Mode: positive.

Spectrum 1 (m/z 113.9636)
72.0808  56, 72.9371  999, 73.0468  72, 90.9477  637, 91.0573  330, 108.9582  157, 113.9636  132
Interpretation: Likely iron adduct ion: FeC2H4NO+. RT = 10 s

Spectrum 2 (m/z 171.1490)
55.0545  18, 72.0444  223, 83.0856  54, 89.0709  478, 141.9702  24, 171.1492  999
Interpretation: Ion C9H19N2O+, likely [M+H]+ of C9H18N2O; structure open. RT = 9 s.
Fragment ions: 72.0444 = C3H6NO+; 83.0856 = C6H11+; 89.0709 = C3H9N2O+; 171.1492 = C9H19N2O+ precursor
Candidates for C9H18N2O [M+H]+, with the chance of each: 3-Cyclohexyl-1,1-dimethylurea, CN(C)C(=O)NC1CCCCC1, p=28%; other, p=72%

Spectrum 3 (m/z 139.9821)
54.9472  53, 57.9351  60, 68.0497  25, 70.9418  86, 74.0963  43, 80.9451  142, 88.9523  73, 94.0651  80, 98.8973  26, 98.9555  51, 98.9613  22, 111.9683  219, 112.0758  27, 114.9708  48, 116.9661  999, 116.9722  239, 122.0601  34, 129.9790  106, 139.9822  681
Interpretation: Likely inorganic or metal-containing ion. RT = 10 s

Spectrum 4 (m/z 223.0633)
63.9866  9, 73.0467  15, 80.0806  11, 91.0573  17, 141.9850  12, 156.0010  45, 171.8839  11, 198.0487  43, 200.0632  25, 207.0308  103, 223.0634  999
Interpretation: Likely siloxane background ion. RT = 8 s

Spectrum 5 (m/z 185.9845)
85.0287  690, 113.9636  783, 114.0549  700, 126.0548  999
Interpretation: Likely iron adduct ion: FeC5H8NO3+. A better scan would help confirm this. RT = 10 s

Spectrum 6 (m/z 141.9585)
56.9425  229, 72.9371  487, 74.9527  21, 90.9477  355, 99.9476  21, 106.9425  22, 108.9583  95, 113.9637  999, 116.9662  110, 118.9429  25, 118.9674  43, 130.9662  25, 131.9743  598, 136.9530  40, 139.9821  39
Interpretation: Likely inorganic or metal-containing ion. RT = 8 s

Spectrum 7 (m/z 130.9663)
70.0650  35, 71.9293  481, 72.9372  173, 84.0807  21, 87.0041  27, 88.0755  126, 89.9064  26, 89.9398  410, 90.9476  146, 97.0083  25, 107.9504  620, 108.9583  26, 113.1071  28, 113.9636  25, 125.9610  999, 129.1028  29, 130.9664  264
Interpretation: Likely inorganic or metal-containing ion. RT = 9 s

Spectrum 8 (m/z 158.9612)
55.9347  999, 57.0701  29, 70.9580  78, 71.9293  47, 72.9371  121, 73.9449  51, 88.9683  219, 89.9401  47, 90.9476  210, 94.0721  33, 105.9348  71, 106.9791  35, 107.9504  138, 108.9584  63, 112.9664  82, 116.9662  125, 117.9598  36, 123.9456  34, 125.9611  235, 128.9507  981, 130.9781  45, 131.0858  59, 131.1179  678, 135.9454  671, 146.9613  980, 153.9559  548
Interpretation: Likely inorganic or metal-containing ion. RT = 8 s

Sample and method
Source: Homo sapiens
Treatment: vegan diet
Material: stool
Extract: wet
Method: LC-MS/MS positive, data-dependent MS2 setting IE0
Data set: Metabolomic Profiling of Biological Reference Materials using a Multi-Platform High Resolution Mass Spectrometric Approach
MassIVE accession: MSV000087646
